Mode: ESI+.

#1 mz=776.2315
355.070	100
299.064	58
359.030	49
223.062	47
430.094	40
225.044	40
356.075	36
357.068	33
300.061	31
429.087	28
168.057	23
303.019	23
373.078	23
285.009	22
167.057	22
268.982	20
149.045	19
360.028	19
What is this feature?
Reads as siloxane background ion. tR 453 s.

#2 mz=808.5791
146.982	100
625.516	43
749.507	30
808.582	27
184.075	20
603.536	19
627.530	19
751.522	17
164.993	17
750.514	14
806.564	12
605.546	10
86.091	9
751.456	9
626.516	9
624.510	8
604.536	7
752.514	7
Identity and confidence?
The ion is C46H83NO8P+. tR 371 s.

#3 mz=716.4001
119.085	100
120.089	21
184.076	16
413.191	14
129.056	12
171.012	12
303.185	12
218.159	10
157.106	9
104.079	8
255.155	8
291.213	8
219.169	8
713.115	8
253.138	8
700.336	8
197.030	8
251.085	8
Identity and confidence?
Fragments with one fitting formula: 119.085 C9H11+. tR 412 s.

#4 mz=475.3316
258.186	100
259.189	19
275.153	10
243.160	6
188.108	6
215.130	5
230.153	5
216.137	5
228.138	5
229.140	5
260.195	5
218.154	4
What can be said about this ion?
Ion formula probably C31H43N2O2+. A better scan would help confirm this. tR 404 s.
Peak formulas, by exact mass: 275.153 C19H19N2+; 258.186 C17H24NO+; 230.153 C15H20NO+; 228.138 C15H18NO+; 218.154 C14H20NO+; 188.108 C12H14NO+

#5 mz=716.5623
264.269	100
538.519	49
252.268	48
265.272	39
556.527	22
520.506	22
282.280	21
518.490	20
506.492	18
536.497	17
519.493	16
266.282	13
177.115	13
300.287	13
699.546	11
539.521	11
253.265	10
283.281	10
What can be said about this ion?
C40H78NO9+; most likely C40H77NO9 as [M+H]+. No structure assigned. tR 438 s.
Peak formulas, by exact mass: 699.546 C40H75O9+; 538.519 C34H68NO3+; 520.506 C34H66NO2+; 519.493 C38H63+; 518.490 C34H64NO2+; 506.492 C33H64NO2+; 282.280 C18H36NO+; 264.269 C18H34N+; 252.268 C17H34N+

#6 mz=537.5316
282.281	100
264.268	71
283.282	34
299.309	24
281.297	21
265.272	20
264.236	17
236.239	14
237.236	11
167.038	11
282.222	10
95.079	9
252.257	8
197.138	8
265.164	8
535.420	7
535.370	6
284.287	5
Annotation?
Tentatively N-[2-(hexadecanoylamino)ethyl]hexadecanamide, CCCCCCCCCCCCCCCC(=O)NCCNC(=O)CCCCCCCCCCCCCCC or a related isomer (C34H68N2O2, [M+H]+). A better scan would help confirm this. tR 449 s.
Chance of each structure for C34H68N2O2 [M+H]+: N-[2-(hexadecanoylamino)ethyl]hexadecanamide, CCCCCCCCCCCCCCCC(=O)NCCNC(=O)CCCCCCCCCCCCCCC (0.70); not listed (0.30)
Peak formulas, by exact mass: 282.281 C18H36NO+; 281.297 C18H37N2+; 264.268 C18H34N+; 236.239 C16H30N+

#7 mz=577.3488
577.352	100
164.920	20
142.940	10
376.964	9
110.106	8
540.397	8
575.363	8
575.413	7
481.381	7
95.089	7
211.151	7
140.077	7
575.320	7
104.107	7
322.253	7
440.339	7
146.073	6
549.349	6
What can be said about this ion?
Ion formula probably C34H50NaO6+. Another ion of the same compound would help confirm this. tR 390 s.

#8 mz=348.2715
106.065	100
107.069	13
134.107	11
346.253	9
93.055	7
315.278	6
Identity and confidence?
Formula candidates: C22H38NS+ 0.10. Fragments with one fitting formula: 93.055 C3H9O3+. tR 436 s.

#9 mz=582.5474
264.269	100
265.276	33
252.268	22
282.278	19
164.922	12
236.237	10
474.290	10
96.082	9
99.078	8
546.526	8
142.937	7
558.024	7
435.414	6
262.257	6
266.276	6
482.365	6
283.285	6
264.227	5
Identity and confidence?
Tentatively the lipid Cer 36:1;O3 (C36H71NO4, [M+H]+). tR 445 s.
Peak formulas, by exact mass: 546.526 C36H68NO2+; 282.278 C18H36NO+; 264.269 C18H34N+; 252.268 C17H34N+; 236.237 C16H30N+; 96.082 C6H10N+

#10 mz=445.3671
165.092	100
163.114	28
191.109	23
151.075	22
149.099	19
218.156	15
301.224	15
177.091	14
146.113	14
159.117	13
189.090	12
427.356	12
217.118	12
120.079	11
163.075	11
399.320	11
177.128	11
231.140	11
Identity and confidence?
Precursor loses H2O to 427.356. Fragments with one fitting formula: 159.117 C12H15+. tR 367 s.

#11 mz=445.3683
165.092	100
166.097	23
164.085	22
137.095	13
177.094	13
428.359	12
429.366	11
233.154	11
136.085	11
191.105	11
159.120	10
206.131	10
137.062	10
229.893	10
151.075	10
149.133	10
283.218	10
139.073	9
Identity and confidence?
Ion formula probably C29H49O3+. tR 400 s.
Peak formulas, by exact mass: 233.154 C15H21O2+; 165.092 C10H13O2+; 151.075 C9H11O2+; 149.133 C11H17+; 137.095 C9H13O+

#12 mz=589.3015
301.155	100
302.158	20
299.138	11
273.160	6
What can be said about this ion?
Tentatively CCC1=C(C)C(=O)NC1=Cc1[nH]c(Cc2[nH]c(CC3=NC(=O)C(C)=C3CC)c(CCC(=O)O)c2C)c(C)c1CCC(=O)O or a related isomer (C33H40N4O6, [M+H]+). Class: Tetrapyrroles and derivatives. tR 409 s.
Chance of each structure for C33H40N4O6 [M+H]+: CCC1=C(C)C(=Cc2[nH]c(Cc3[nH]c(C=C4NC(=O)C(CC)=C4C)c(C)c3CCC(=O)O)c(CCC(=O)O)c2C)NC1=O (0.25); CCC1=C(C)C(=Cc2[nH]c(Cc3[nH]c(C=C4NC(=O)C(C)=C4CC)c(C)c3CCC(=O)O)c(CCC(=O)O)c2C)NC1=O (0.20); CCC1=C(C)C(=O)N=C1Cc1[nH]c(Cc2[nH]c(CC3=NC(=O)C(C)=C3CC)c(C)c2CCC(=O)O)c(CCC(=O)O)c1C (0.06); CCC1=C(C)C(=O)NC1=Cc1[nH]c(Cc2[nH]c(CC3=NC(=O)C(C)=C3CC)c(CCC(=O)O)c2C)c(C)c1CCC(=O)O (0.04); not listed (0.45)
Peak formulas, by exact mass: 301.155 C17H21N2O3+; 273.160 C16H21N2O2+

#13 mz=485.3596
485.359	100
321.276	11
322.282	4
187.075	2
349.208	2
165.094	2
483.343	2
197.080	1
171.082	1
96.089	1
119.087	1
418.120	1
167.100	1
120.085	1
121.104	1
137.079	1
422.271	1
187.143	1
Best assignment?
Ion formula probably C29H50NaO4+. Another ion of the same compound would help confirm this. tR 334 s.
Peak formulas, by exact mass: 485.359 C29H50NaO4+ precursor; 321.276 C19H38NaO2+; 187.075 C12H11O2+; 171.082 C12H11O+; 119.087 C9H11+

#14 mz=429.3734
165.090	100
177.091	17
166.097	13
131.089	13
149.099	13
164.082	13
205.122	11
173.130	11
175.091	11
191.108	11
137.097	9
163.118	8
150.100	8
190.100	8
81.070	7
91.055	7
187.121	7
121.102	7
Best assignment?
Ion formula probably C29H49O2+. tR 423 s.
Peak formulas, by exact mass: 205.122 C13H17O2+; 191.108 C12H15O2+; 177.091 C11H13O2+; 165.090 C10H13O2+; 137.097 C9H13O+; 121.102 C9H13+; 91.055 C7H7+; 81.070 C6H9+

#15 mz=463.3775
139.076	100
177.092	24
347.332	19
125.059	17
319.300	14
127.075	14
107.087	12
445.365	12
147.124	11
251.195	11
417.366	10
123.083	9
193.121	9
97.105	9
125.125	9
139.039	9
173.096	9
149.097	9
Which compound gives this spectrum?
Ion formula probably C29H51O4+. tR 421 s.
Chance of each structure for C29H50O4 [M+H]+: Alpha-Tocospiro A, CC(=O)C1(O)C(C)=C(C)C(=O)C12CCC(C)(CCCC(C)CCCC(C)CCCC(C)C)O2 (0.15); CC(=O)C12OC(C)(CCCC(C)CCCC(C)CCCC(C)C)CCC1(O)C(=O)C(C)=C2C (0.05); not listed (0.80)
Peak formulas, by exact mass: 347.332 C24H43O+; 319.300 C22H39O+; 177.092 C11H13O2+; 173.096 C12H13O+; 149.097 C10H13O+; 139.076 C8H11O2+; 139.039 C7H7O3+; 127.075 C7H11O2+; 125.059 C7H9O2+; 107.087 C8H11+

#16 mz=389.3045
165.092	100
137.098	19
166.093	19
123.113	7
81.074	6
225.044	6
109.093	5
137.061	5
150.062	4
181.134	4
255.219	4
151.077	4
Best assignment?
C25H41O3+; most likely C25H40O3 as [M+H]+. No structure assigned. A better scan would help confirm this. tR 342 s.
Chance of each structure for C25H40O3 [M+H]+: CC(=O)C(C)CCCC(C)CCCC1(C)CCc2c(C)c(O)c(C)c(C)c2O1 (0.36); CCCCCCCCCCC1(C)CCc2c(C)c(OC(C)=O)c(C)c(C)c2O1 (0.04); not listed (0.60)
Peak formulas, by exact mass: 165.092 C10H13O2+; 137.098 C9H13O+

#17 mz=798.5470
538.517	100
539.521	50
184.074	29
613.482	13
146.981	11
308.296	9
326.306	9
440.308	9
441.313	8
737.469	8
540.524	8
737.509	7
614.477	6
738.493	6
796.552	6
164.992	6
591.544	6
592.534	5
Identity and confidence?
Tentatively the lipid PI-Cer 34:0;O3 (C40H80NO12P, [M+H]+). tR 375 s.
Peak formulas, by exact mass: 738.493 C37H73NO11P+; 592.534 C37H70NO4+; 591.544 C35H76O4P+; 538.517 C34H68NO3+; 326.306 C20H40NO2+; 308.296 C20H38NO+; 184.074 C5H15NO4P+

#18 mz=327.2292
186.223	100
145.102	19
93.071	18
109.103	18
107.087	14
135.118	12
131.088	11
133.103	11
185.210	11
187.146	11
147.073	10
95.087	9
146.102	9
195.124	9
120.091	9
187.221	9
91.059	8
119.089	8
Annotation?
Ion formula probably C20H32NaO2+. A better scan would help confirm this. tR 334 s.

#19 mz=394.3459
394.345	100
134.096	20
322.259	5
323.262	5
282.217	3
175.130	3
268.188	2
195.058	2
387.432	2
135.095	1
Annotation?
Likely DODPA, CC(C)(C)CC(C)(C)c1ccc(Nc2ccc(C(C)(C)CC(C)(C)C)cc2)cc1 or a close isomer (C28H43N, [M+H]+). A better scan would help confirm this. tR 449 s.
Chance of each structure for C28H43N [M+H]+: DODPA, CC(C)(C)CC(C)(C)c1ccc(Nc2ccc(C(C)(C)CC(C)(C)C)cc2)cc1 (0.43); CCCCCC(C)(C)c1ccc(Nc2ccc(C(C)(C)CCCCC)cc2)cc1 (0.12); CCC(C)(C)C(C)(C)c1ccc(Nc2ccc(C(C)(C)C(C)(C)CC)cc2)cc1 (0.04); CCCC(C)C(C)(C)c1ccc(Nc2ccc(C(C)(C)C(C)CCC)cc2)cc1 (0.03); not listed (0.38)
Peak formulas, by exact mass: 394.345 C28H44N+ precursor; 134.096 C9H12N+

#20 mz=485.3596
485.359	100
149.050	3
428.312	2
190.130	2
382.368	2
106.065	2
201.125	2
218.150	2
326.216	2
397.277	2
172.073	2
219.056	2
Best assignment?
Ion formula probably C29H50NaO4+. Another ion of the same compound would help confirm this. tR 422 s.

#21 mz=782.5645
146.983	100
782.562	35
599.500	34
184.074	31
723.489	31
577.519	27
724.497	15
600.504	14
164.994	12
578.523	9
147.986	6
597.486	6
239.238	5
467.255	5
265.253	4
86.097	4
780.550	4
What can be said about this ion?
Likely the lipid PC 34:1 (C42H82NO8P, [M+Na]+). tR 371 s.
Peak formulas, by exact mass: 782.562 C42H82NNaO8P+ precursor; 467.255 C23H41NaO6P+; 265.253 C18H33O+; 239.238 C16H31O+; 146.983 C2H5NaO4P+; 86.097 C5H12N+

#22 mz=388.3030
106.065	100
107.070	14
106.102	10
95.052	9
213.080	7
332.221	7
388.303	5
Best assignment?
Formula candidates: C21H42NO5+ 0.12. Fragments with one fitting formula: 106.065 C7H8N+. tR 454 s.

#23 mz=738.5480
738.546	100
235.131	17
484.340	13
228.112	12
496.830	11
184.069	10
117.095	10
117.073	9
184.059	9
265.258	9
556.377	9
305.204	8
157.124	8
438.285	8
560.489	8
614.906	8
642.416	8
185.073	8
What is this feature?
Ion formula probably C42H77NO7P+. A better scan would help confirm this. tR 451 s.

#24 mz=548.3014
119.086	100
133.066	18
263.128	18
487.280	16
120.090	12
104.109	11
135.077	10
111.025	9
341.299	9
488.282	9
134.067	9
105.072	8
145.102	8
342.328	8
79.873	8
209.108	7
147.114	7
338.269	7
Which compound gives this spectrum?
Ion formula probably C34H38N5O2+. tR 348 s.
Peak formulas, by exact mass: 488.282 C32H34N5+; 263.128 C16H15N4+; 209.108 C14H13N2+; 147.114 C6H15N2O2+; 145.102 C11H13+; 133.066 C9H9O+; 119.086 C9H11+

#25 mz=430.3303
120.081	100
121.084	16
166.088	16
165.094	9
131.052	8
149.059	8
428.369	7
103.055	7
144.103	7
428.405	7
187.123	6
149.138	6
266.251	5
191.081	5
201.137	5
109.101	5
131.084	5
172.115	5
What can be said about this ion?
The ion is C27H44NO3+. A better scan would help confirm this. tR 368 s.
Peak formulas, by exact mass: 166.088 C9H12NO2+; 149.059 C9H9O2+; 144.103 C7H14NO2+; 120.081 C8H10N+; 109.101 C8H13+; 103.055 C8H7+

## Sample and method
Source: Mus musculus
MS platform: impact
Genotype: ApoE knockout
Material: feces
Title: ApoE-Knockout Mice Hypoxia Antibiotics
Tags: Fecal, Mouse, Hypoxia
